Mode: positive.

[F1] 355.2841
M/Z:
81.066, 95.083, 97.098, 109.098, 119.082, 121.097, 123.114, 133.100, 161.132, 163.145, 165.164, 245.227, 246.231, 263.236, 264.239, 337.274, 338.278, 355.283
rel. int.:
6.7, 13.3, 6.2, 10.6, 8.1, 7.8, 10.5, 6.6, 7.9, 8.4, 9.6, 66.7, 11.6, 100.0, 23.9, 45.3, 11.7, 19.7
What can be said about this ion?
Ion formula C21H39O4+; adduct and structure open. A better scan would help confirm this. tR 9.1 min.

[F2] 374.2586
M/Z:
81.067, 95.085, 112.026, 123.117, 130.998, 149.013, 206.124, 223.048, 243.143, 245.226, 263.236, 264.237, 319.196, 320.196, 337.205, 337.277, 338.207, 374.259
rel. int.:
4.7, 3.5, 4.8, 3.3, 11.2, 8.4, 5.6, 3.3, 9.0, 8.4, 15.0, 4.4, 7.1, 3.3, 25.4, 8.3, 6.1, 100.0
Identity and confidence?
Small ions: 123.117 C9H15+, 95.085 C7H11+. tR 9.1 min.

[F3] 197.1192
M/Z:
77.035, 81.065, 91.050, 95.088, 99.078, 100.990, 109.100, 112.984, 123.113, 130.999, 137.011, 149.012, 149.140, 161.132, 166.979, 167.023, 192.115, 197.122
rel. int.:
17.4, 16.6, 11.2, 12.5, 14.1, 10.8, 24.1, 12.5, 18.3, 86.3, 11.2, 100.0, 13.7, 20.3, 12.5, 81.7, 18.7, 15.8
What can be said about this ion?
Not annotated. tR 9.1 min.

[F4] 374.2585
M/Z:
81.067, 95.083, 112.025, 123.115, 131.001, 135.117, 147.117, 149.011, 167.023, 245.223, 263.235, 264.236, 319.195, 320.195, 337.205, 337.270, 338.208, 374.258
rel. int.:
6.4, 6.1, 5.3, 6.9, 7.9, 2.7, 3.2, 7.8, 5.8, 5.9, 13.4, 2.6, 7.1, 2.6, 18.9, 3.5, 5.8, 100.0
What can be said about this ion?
Small ions: 135.117 C10H15+, 123.115 C9H15+. tR 9.1 min.

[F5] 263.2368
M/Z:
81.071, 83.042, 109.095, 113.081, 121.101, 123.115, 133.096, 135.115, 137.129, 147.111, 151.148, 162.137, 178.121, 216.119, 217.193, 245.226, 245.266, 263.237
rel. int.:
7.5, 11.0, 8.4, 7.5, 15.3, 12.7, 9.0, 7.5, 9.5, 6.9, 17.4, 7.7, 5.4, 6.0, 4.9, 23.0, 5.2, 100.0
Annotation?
Ion formula C18H31O+; adduct and structure open. tR 9.1 min.

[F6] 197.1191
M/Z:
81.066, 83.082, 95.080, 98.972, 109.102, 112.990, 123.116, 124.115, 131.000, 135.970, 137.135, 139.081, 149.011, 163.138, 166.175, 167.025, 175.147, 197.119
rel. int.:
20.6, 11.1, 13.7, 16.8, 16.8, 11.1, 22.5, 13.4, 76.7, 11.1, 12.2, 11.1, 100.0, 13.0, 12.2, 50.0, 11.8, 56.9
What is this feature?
Unassigned. tR 9.1 min.

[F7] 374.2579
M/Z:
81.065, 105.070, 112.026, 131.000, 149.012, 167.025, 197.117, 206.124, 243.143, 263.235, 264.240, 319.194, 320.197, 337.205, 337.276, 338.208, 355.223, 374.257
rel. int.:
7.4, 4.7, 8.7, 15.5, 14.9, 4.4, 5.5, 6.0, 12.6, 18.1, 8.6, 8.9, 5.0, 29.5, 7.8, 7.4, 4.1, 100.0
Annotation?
Unknown. tR 9.1 min.

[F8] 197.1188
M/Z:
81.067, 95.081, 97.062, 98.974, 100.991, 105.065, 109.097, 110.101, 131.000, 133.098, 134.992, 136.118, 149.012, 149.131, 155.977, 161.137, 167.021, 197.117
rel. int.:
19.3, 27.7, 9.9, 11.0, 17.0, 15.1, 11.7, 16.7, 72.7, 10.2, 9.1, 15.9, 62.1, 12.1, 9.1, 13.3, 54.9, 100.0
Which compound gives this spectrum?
Not annotated. tR 9.1 min.

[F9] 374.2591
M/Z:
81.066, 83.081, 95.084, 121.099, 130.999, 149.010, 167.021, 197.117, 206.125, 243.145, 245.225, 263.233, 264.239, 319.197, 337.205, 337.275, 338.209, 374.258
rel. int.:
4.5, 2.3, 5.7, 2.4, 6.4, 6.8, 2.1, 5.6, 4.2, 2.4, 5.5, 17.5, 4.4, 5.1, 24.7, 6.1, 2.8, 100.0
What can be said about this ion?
Unassigned. tR 9.2 min.

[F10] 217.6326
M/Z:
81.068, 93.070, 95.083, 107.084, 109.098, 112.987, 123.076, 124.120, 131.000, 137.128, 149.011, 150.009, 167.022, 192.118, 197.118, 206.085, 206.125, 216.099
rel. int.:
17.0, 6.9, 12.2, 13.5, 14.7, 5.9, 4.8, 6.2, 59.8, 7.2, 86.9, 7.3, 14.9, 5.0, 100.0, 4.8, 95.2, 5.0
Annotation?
Not annotated. tR 9.2 min.

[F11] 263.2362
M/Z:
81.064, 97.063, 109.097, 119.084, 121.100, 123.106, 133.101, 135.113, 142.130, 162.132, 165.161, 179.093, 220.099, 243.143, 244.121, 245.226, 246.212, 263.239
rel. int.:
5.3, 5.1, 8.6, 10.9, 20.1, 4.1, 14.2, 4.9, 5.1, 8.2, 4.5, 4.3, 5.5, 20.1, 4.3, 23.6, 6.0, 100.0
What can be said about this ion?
Small ions: 133.101 C10H13+, 121.100 C9H13+, 119.084 C9H11+. tR 9.2 min.

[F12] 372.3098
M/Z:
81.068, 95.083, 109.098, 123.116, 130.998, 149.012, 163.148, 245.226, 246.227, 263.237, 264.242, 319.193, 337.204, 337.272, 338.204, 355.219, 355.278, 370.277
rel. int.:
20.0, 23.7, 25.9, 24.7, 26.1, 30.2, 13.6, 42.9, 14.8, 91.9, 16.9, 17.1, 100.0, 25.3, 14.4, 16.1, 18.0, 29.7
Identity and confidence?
Ion formula probably C21H42NO4+. A better scan would help confirm this. tR 9.2 min.

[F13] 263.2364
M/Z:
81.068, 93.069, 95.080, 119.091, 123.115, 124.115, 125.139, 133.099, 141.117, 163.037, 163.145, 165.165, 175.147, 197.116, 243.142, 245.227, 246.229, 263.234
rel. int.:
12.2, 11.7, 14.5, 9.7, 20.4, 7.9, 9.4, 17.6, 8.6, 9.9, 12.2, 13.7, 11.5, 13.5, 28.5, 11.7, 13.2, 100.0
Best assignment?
Ion formula C18H31O+; adduct and structure open. tR 9.2 min.

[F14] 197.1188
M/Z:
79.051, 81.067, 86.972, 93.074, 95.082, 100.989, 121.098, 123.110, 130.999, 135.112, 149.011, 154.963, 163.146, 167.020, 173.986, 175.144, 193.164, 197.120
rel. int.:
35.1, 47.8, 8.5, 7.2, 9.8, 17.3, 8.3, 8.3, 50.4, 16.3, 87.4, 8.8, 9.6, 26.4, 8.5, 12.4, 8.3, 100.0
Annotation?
No annotation. tR 9.2 min.

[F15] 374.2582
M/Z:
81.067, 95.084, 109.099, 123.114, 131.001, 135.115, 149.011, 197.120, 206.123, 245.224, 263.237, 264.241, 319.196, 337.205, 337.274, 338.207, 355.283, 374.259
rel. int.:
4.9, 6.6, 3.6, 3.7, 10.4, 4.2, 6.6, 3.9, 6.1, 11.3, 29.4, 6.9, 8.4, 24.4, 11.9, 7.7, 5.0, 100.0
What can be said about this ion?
Unassigned. tR 9.2 min.

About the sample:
Species: Mus musculus
Acquired on: maXis
Sample: treatment: high-fat diet; time: 11 months; material: feces; method: reverse phase C18, ESI positive, maXis Impact HD; genotype: Iga knockout; antibiotics: none; strain: C57Bl/6; extract: ethanol-water (9:1); health: NASH, HCC, no IgA
Project: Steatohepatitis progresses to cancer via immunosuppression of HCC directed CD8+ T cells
